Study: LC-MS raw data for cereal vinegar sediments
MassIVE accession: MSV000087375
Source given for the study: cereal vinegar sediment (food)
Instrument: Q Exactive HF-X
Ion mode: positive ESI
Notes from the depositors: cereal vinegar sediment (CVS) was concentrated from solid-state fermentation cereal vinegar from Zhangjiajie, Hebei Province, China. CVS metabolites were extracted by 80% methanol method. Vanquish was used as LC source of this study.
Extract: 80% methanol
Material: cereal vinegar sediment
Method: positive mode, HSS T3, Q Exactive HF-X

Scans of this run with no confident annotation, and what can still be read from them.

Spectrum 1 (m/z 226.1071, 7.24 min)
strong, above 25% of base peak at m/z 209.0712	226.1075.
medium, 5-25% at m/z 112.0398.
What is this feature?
Ion formula probably C11H16NO4+. Another ion of the same compound would help confirm this. Much of the strong signal is not assigned to this ion.

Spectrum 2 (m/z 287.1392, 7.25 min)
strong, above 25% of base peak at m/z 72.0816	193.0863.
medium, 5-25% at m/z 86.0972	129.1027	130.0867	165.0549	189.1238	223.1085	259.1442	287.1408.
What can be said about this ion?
Ion C16H19N2O3+, likely [M+H]+ of C16H18N2O3; structure open. Confidence 0.81.
Peak assignments: 72.0816: C4H10N+ | 86.0972: C5H12N+ | 129.1027: C6H13N2O+ | 130.0867: C6H12NO2+ | 165.0549: C9H9O3+ | 193.0863: C11H13O3+ | 223.1085: C11H15N2O3+ | 287.1408: precursor

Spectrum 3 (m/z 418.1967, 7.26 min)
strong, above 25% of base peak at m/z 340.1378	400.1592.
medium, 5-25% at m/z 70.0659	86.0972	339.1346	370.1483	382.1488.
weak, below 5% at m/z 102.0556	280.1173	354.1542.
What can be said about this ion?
Fragments with one fitting formula: 86.0972 C5H12N+, 70.0659 C4H8N+. No formula scored well. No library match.

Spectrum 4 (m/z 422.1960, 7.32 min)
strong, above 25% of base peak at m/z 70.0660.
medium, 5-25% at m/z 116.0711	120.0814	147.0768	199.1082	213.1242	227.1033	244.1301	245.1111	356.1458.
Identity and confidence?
Fragments with one fitting formula: 147.0768 C5H11N2O3+, 120.0814 C8H10N+, 116.0711 C5H10NO2+. Often a marker: 120.0814 (phenylalanine immonium); isomers are possible. No formula scored well. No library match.

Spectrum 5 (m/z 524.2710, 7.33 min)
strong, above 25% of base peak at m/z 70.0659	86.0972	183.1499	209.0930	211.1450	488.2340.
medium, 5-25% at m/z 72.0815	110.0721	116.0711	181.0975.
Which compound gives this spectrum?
Ion formula probably C24H38N5O8+. Confidence 0.57.
Peak assignments: 70.0659: C4H8N+ | 72.0815: C4H10N+ | 86.0972: C5H12N+ | 110.0721: C5H8N3+ | 116.0711: C5H10NO2+ | 181.0975: C9H13N2O2+ | 183.1499: C10H19N2O+ | 209.0930: C10H13N2O3+ | 211.1450: C11H19N2O2+

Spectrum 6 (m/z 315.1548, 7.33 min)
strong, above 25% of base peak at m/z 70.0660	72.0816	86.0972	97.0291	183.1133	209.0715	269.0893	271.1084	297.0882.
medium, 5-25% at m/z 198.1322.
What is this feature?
The ion is C14H23N2O6+. Another ion of the same compound would help confirm this. Confidence 0.95.
Peak assignments: 70.0660: C4H8N+ | 72.0816: C4H10N+ | 86.0972: C5H12N+ | 97.0291: C5H5O2+ | 183.1133: C9H15N2O2+

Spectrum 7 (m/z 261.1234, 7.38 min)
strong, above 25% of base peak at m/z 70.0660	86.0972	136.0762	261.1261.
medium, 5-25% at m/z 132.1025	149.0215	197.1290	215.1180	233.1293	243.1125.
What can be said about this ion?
Precursor loses CO to 233.1293, CH2O2 to 215.1180. Fragments with one fitting formula: 136.0762 C8H10NO+, 132.1025 C6H14NO2+, 86.0972 C5H12N+. Often a marker: 136.0762 (tyrosine immonium), 86.0972 (leucine or isoleucine immonium); isomers are possible. No formula scored well. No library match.

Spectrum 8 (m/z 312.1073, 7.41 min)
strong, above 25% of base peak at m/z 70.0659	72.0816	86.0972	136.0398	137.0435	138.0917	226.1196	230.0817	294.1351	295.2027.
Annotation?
Ion formula probably C14H18NO7+. Confidence 0.54.
Peak assignments: 70.0659: C4H8N+ | 72.0816: C4H10N+ | 86.0972: C5H12N+ | 136.0398: C7H6NO2+ | 138.0917: C8H12NO+ | 230.0817: C13H12NO3+

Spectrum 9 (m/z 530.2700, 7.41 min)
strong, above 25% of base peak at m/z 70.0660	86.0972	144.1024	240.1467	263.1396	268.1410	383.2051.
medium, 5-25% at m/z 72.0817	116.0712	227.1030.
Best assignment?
Fragments with one fitting formula: 144.1024 C7H14NO2+, 116.0712 C5H10NO2+, 86.0972 C5H12N+, 70.0660 C4H8N+. Often a marker: 86.0972 (leucine or isoleucine immonium), 70.0660 (proline immonium); isomers are possible. No formula scored well. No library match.

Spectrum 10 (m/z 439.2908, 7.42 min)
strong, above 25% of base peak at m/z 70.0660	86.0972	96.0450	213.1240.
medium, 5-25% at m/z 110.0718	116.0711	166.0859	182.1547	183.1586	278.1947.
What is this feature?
Ion formula probably C22H39N4O5+. Confidence 0.57.
Candidates for C22H38N4O5 [M+H]+, with the chance of each: CCC(C)C(N)C(=O)NC(CC(C)C)C(=O)N1CCCC1C(=O)N1CCCC1C(=O)O: 13% | CCC(C)C(N)C(=O)NC(C(=O)N1CCCC1C(=O)N1CCCC1C(=O)O)C(C)CC (in silico): 4% | CCC(C)C(NC(=O)C(N)CC(C)C)C(=O)N1CCCC1C(=O)N1CCCC1C(=O)O (in silico): 3% | other: 80%
Peak assignments: 70.0660: C4H8N+ | 86.0972: C5H12N+ | 96.0450: C5H6NO+ | 110.0718: C5H8N3+ | 116.0711: C5H10NO2+ | 166.0859: C7H10N4O+• | 182.1547: C11H20NO+ | 213.1240: C10H17N2O3+

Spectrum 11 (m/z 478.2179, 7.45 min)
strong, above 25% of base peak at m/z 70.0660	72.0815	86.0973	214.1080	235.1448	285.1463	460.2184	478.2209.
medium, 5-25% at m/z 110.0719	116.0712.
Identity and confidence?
Ion formula probably C23H32N3O8+. Confidence 0.54.
Peak assignments: 70.0660: C4H8N+ | 72.0815: C4H10N+ | 86.0973: C5H12N+ | 110.0719: C5H8N3+ | 116.0712: C5H10NO2+ | 214.1080: C10H16NO4+ | 235.1448: C13H19N2O2+ | 285.1463: C13H21N2O5+ | 478.2209: precursor

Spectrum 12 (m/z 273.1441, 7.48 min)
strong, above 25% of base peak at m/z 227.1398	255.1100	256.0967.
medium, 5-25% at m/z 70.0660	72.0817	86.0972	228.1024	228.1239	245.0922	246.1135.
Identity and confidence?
Ion C12H21N2O5+, likely [M+H]+ of C12H20N2O5; structure open. Likely class: Carboxylic acids and derivatives. Confidence 0.73.
Peak assignments: 70.0660: C4H8N+ | 72.0817: C4H10N+ | 86.0972: C5H12N+ | 227.1398: C11H19N2O3+ | 228.1239: C11H18NO4+

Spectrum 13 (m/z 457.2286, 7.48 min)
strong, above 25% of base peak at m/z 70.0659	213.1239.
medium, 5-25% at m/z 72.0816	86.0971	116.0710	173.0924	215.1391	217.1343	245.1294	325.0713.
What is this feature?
Ion formula probably C20H33N4O8+. Confidence 0.56.
Peak assignments: 70.0659: C4H8N+ | 72.0816: C4H10N+ | 86.0971: C5H12N+ | 116.0710: C5H10NO2+ | 173.0924: C7H13N2O3+ | 213.1239: C10H17N2O3+ | 215.1391: C10H19N2O3+ | 217.1343: C13H17N2O+ | 245.1294: C14H17N2O2+

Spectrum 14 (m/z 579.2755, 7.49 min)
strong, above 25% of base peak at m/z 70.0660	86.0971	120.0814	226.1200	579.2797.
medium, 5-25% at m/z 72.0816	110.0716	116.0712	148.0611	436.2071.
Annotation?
Ion formula probably C26H39N6O9+. Another ion of the same compound would help confirm this. Confidence 0.55.
Peak assignments: 70.0660: C4H8N+ | 72.0816: C4H10N+ | 86.0971: C5H12N+ | 110.0716: C5H8N3+ | 116.0712: C5H10NO2+ | 120.0814: C8H10N+ | 148.0611: C5H10NO4+ | 226.1200: C10H16N3O3+ | 436.2071: C16H30N5O9+ | 579.2797: precursor

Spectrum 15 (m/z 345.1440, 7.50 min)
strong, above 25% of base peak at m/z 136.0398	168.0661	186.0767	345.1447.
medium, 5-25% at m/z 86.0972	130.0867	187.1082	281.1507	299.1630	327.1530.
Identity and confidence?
Ion formula probably C18H21N2O5+. Confidence 0.59.
Peak assignments: 86.0972: C5H12N+ | 130.0867: C6H12NO2+ | 136.0398: C7H6NO2+ | 168.0661: C8H10NO3+ | 186.0767: C8H12NO4+ | 187.1082: C8H15N2O3+ | 345.1447: precursor

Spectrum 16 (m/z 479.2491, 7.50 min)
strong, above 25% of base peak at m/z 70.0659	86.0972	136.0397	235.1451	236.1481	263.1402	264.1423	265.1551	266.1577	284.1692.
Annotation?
Fragments with one fitting formula: 86.0972 C5H12N+, 70.0659 C4H8N+. Often a marker: 86.0972 (leucine or isoleucine immonium), 70.0659 (proline immonium); isomers are possible. No formula scored well. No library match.

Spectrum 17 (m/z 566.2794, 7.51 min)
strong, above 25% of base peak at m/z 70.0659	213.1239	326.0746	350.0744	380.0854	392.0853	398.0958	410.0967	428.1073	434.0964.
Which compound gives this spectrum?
Fragments with one fitting formula: 70.0659 C4H8N+. Often a marker: 70.0659 (proline immonium); isomers are possible. No formula scored well. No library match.

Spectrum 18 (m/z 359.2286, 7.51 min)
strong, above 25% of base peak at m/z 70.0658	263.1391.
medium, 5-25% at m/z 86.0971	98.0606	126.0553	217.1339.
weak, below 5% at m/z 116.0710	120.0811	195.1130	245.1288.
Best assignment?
Ion formula probably C16H31N4O5+. This spectrum alone may not be enough to confirm it. Confidence 0.74.
Candidates for C16H30N4O5 [M+H]+, with the chance of each: Gln-Val-Leu, CC(C)CC(NC(=O)C(NC(=O)C(N)CCC(N)=O)C(C)C)C(=O)O: 10% | other: 90%
Peak assignments: 70.0658: C4H8N+ | 86.0971: C5H12N+ | 98.0606: C5H8NO+ | 116.0710: C5H10NO2+ | 126.0553: C6H8NO2+ | 195.1130: C10H15N2O2+ | 217.1339: C13H17N2O+

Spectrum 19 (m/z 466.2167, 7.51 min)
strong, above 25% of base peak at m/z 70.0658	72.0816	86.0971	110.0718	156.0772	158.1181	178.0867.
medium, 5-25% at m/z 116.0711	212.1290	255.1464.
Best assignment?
Ion formula probably C22H32N3O8+. Another ion of the same compound would help confirm this. Confidence 0.74.
Peak assignments: 70.0658: C4H8N+ | 72.0816: C4H10N+ | 86.0971: C5H12N+ | 110.0718: C5H8N3+ | 116.0711: C5H10NO2+ | 156.0772: C6H10N3O2+ | 158.1181: C8H16NO2+ | 178.0867: C10H12NO2+ | 212.1290: C11H18NO3+

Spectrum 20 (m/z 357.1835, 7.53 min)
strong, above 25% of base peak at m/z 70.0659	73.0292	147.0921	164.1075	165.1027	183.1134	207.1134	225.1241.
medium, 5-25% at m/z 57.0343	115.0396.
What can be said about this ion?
Ranked ion formulas (unconfirmed): C17H29N2O4S+ (score 0.76, explains 87%). If right, neutral C17H28N2O4S, [M+H]+. If C17H29N2O4S+: main product ions: 225.1241 C11H17N2O3+, 207.1134 C11H15N2O2+, 183.1134 C9H15N2O2+, 165.1027 C9H13N2O+, 164.1075 C10H14NO+, 147.0921 C9H11N2+, 115.0396 C5H7O3+, 73.0292 C3H5O2+, 70.0659 C4H8N+, 57.0343 C3H5O+. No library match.

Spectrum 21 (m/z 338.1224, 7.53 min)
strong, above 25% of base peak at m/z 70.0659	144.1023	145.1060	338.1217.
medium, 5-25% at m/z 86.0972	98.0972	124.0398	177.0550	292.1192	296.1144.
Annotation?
Precursor loses C2H2O to 296.1144, CH2O2 to 292.1192. Fragments with one fitting formula: 144.1023 C7H14NO2+, 124.0398 C6H6NO2+, 98.0972 C6H12N+, 86.0972 C5H12N+, 70.0659 C4H8N+. Often a marker: 86.0972 (leucine or isoleucine immonium), 70.0659 (proline immonium); isomers are possible. No formula scored well. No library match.

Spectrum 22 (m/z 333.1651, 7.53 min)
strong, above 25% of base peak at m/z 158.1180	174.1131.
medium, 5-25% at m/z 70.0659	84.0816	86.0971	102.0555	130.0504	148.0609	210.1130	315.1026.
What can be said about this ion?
Ion C14H25N2O7+, likely [M+H]+ of C14H24N2O7; structure open. This scan alone may not settle the call. Confidence 0.86.
Peak assignments: 70.0659: C4H8N+ | 84.0816: C5H10N+ | 86.0971: C5H12N+ | 102.0555: C4H8NO2+ | 130.0504: C5H8NO3+ | 148.0609: C5H10NO4+ | 158.1180: C8H16NO2+ | 174.1131: C8H16NO3+ | 210.1130: C11H16NO3+

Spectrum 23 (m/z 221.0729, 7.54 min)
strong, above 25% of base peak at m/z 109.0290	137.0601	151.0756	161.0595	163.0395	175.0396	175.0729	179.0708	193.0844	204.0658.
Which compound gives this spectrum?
No formula scored well. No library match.

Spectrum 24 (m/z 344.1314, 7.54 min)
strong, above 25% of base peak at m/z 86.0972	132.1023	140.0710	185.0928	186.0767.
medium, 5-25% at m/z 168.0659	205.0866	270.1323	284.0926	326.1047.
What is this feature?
Precursor loses C2H2O3 to 270.1323. Fragments with one fitting formula: 168.0659 C8H10NO3+, 140.0710 C7H10NO2+, 132.1023 C6H14NO2+, 86.0972 C5H12N+. Often a marker: 86.0972 (leucine or isoleucine immonium); isomers are possible. Ranked ion formulas (unconfirmed): C13H23NNaO8+ (score 0.18, explains 66%). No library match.

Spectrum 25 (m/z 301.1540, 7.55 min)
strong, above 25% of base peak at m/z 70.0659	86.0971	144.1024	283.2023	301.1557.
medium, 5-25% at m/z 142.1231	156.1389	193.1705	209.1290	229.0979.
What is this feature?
Ion formula probably C17H21N2O3+. Confidence 0.57.
Peak assignments: 70.0659: C4H8N+ | 86.0971: C5H12N+ | 142.1231: C8H16NO+ | 144.1024: C7H14NO2+ | 209.1290: C11H17N2O2+ | 229.0979: C13H13N2O2+ | 301.1557: precursor

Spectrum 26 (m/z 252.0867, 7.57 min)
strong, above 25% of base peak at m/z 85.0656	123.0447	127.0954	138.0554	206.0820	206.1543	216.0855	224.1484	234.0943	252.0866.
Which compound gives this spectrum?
Ion formula probably C12H14NO5+. Confidence 0.79.
Peak assignments: 85.0656: C5H9O+ | 123.0447: C7H7O2+ | 138.0554: C7H8NO2+ | 206.0820: C11H12NO3+ | 252.0866: precursor

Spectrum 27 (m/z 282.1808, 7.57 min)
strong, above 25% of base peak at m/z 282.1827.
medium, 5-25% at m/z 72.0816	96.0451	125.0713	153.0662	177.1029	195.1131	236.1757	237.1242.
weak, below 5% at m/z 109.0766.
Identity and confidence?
Ion C14H24N3O3+, likely [M+H]+ of C14H23N3O3; structure open. Confidence 0.84.
Peak assignments: 72.0816: C4H10N+ | 96.0451: C5H6NO+ | 109.0766: C6H9N2+ | 125.0713: C6H9N2O+ | 153.0662: C7H9N2O2+ | 177.1029: C10H13N2O+ | 195.1131: C10H15N2O2+ | 236.1757: C13H22N3O+ | 237.1242: C12H17N2O3+ | 282.1827: precursor

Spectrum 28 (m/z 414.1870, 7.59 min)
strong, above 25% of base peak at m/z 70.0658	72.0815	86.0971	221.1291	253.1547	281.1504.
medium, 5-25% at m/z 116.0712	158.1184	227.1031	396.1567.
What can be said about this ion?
Fragments with one fitting formula: 158.1184 C8H16NO2+, 116.0712 C5H10NO2+, 86.0971 C5H12N+, 72.0815 C4H10N+, 70.0658 C4H8N+. Often a marker: 86.0971 (leucine or isoleucine immonium), 70.0658 (proline immonium); isomers are possible. Ranked ion formulas (unconfirmed): C18H28N3O8+ (score 0.31, explains 82%). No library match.

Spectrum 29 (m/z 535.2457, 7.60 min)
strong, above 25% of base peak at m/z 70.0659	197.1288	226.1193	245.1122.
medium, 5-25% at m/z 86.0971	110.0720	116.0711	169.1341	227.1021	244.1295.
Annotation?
Fragments with one fitting formula: 169.1341 C9H17N2O+, 116.0711 C5H10NO2+, 110.0720 C5H8N3+, 86.0971 C5H12N+, 70.0659 C4H8N+. Often a marker: 70.0659 (proline immonium); isomers are possible. No formula scored well. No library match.

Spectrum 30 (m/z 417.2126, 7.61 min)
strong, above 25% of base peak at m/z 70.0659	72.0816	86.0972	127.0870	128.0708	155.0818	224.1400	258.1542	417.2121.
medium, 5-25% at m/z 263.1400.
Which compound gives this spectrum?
Fragments with one fitting formula: 155.0818 C7H11N2O2+, 128.0708 C6H10NO2+, 127.0870 C6H11N2O+, 86.0972 C5H12N+, 72.0816 C4H10N+, 70.0659 C4H8N+. Often a marker: 86.0972 (leucine or isoleucine immonium), 70.0659 (proline immonium); isomers are possible. Ranked ion formulas (unconfirmed): C21H29N4O5+ (score 0.44, explains 83%). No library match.

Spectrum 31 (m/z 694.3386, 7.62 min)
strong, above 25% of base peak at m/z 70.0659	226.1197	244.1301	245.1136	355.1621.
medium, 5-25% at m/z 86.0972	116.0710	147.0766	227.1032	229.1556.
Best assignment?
Fragments with one fitting formula: 147.0766 C5H11N2O3+, 116.0710 C5H10NO2+, 86.0972 C5H12N+, 70.0659 C4H8N+. Often a marker: 86.0972 (leucine or isoleucine immonium), 70.0659 (proline immonium); isomers are possible. Ranked ion formulas (unconfirmed): C30H52N3O15+ (score 0.10, explains 100%). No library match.

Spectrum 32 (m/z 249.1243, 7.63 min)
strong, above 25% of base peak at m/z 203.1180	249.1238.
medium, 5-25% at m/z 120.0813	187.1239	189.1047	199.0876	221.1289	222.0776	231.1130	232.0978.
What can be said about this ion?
Ion formula probably C13H17N2O3+. This spectrum alone may not be enough to confirm it. Confidence 0.72.
Peak assignments: 120.0813: C8H10N+ | 187.1239: C12H15N2+ | 199.0876: C12H11N2O+ | 203.1180: C12H15N2O+ | 221.1289: C12H17N2O2+ | 231.1130: C13H15N2O2+ | 232.0978: C13H14NO3+ | 249.1238: precursor

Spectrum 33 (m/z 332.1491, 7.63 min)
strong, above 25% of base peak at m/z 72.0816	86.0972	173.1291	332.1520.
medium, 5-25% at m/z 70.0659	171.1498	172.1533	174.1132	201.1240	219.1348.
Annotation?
Fragments with one fitting formula: 174.1132 C8H16NO3+, 173.1291 C8H17N2O2+, 171.1498 C9H19N2O+, 86.0972 C5H12N+, 72.0816 C4H10N+, 70.0659 C4H8N+. Often a marker: 86.0972 (leucine or isoleucine immonium); isomers are possible. No formula scored well. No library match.

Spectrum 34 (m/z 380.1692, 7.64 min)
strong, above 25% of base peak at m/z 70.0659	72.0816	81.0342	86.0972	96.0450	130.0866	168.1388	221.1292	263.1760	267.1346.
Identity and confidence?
Fragments with one fitting formula: 168.1388 C10H18NO+, 130.0866 C6H12NO2+, 96.0450 C5H6NO+, 86.0972 C5H12N+, 81.0342 C5H5O+, 72.0816 C4H10N+, 70.0659 C4H8N+. Often a marker: 86.0972 (leucine or isoleucine immonium), 70.0659 (proline immonium); isomers are possible. No formula scored well. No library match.
